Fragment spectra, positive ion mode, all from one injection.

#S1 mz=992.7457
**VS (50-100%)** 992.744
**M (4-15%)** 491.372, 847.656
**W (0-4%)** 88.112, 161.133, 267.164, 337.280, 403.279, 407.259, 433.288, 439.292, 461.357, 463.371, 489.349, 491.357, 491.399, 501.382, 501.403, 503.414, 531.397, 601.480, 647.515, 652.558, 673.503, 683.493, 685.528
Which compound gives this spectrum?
Small ions: 161.133 C12H17+, 88.112 C5H14N+. No confident formula. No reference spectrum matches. Elutes at 8.9 min.

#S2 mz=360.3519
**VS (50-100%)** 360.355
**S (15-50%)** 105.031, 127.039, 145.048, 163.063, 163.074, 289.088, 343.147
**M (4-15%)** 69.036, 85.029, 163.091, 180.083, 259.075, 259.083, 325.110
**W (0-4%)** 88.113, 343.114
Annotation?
Small ions: 88.113 C5H14N+, 85.029 C4H5O2+. No confident formula. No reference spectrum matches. Elutes at 9.1 min.

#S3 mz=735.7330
**VS (50-100%)** 618.616 [C41H80NO2+]
**S (15-50%)** 184.073, 264.267 [C18H34N+], 636.628 [C41H82NO3+ (C6H13N lost)], 735.735 [C47H95N2O3+ (precursor)]
**M (4-15%)** 282.274, 600.600, 600.619, 651.524, 660.423
**W (0-4%)** 100.113, 185.073
Annotation?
Tentatively the lipid Cer 47:2;O2 (C47H91NO3, [M+NH4]+). (p = 0.67). Elutes at 8.7 min.

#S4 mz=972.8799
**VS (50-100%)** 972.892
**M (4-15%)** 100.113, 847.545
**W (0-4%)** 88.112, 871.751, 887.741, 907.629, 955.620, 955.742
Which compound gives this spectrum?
Small ions: 100.113 C6H14N+, 88.112 C5H14N+. No confident formula. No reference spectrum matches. Elutes at 10.7 min.

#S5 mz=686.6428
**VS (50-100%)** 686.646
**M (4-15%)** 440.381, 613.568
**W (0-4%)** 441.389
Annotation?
Composition C43H85NNaO3+; not identified further. This ion alone may not settle the call. Elutes at 9.0 min.

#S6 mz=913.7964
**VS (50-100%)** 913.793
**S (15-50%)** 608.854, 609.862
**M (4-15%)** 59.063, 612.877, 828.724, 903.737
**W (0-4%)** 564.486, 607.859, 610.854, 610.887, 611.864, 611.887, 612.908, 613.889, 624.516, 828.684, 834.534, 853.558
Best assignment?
Tentative composition C57H105N2O6+. This ion alone may not settle the call. Elutes at 10.3 min.

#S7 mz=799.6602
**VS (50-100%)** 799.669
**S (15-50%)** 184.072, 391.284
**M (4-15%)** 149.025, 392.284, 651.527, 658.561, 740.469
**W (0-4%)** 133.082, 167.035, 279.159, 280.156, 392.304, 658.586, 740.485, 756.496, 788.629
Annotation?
Tentative composition C46H92N2O6P+. Elutes at 7.5 min.

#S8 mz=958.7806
**VS (50-100%)** 958.781 [C55H109NO9P+ (precursor)]
**S (15-50%)** 579.529
**M (4-15%)** 282.279 [C18H36NO+], 821.432
**W (0-4%)** 59.063, 132.133, 253.246, 821.481
What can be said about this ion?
Ion C55H109NO9P+, likely [M+H]+ of C55H108NO9P; structure open. (p = 0.72). Elutes at 8.9 min.
Chance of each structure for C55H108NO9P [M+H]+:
CCCCCCCCCCCCCCCCCCCCC(=O)OCC(COP(=O)(O)OCCNC(=O)CCCCCCCCCCCCCCC)OC(=O)CCCCCCCCCCCC, p=0.09
CCCCCCCCCCCCCCCCCC(=O)OCC(COP(=O)(O)OCCNC(=O)CCCCCCCCCCCCCCC)OC(=O)CCCCCCCCCCCCCCC, p=0.04
CCCCCCCCCCCCCCCCCCC(=O)OCC(COP(=O)(O)OCCNC(=O)CCCCCCCCCCCCCCC)OC(=O)CCCCCCCCCCCCCC, p=0.04
CCCCCCCCCCCCCCCCCCCC(=O)OCC(COP(=O)(O)OCCNC(=O)CCCCCCCCCCCCCCC)OC(=O)CCCCCCCCCCCCC, p=0.04
CCCCCCCCCCCCCCCCCCCCC(=O)OC(COC(=O)CCCCCCCCCCCC)COP(=O)(O)OCCNC(=O)CCCCCCCCCCCCCCC, p=0.04
not listed, p=0.75

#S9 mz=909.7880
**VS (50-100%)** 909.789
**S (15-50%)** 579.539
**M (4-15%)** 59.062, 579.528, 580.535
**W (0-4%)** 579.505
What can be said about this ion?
Composition C57H106NaO6+; not identified further. This ion alone may not settle the call. Elutes at 10.9 min.

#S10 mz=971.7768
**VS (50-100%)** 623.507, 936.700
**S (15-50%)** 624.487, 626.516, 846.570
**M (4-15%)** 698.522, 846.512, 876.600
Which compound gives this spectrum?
Tentative composition C55H108N2O9P+. Elutes at 10.1 min.

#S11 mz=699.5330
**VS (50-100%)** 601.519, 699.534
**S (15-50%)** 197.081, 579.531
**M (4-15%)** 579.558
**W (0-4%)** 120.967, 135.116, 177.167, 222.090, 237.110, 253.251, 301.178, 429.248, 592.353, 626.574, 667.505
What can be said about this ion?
Reads as inorganic or metal-containing ion. (p = 0.80). Elutes at 9.5 min.

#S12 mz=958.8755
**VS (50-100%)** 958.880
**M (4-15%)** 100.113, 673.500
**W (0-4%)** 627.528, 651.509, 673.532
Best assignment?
Tentative composition C61H116NO6+. Elutes at 10.7 min.

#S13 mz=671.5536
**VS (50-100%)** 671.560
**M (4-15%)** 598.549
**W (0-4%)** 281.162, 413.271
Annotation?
Tentative composition C41H76NaO5+. Elutes at 8.5 min.

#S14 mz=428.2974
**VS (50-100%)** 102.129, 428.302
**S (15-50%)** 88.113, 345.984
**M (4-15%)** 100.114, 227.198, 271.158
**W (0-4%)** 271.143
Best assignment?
Small ions: 102.129 C6H16N+, 88.113 C5H14N+. No confident formula. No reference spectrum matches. Elutes at 13.4 min.

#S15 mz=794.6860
**VS (50-100%)** 794.686 [C48H92NO7+ (precursor)]
**M (4-15%)** 264.268 [C18H34N+], 614.621 [C42H80NO+], 632.630 [C42H82NO2+], 653.551
**W (0-4%)** 132.138 [C7H18NO+], 184.073, 197.082 [C10H13O4+], 235.099, 252.271, 282.285, 368.393, 602.630, 609.583 [C39H77O4+], 616.618, 616.649, 651.515, 652.525 [C39H72O7+•], 653.517
Annotation?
Ion C48H92NO7+, likely [M+H-H2O]+ of C48H93NO8; structure open. (p = 0.78). Elutes at 8.3 min.

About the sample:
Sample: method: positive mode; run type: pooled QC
Dataset: Metabolomics Workbench ST000671 - GNPS - LCR/HCR rat mitochondrial study
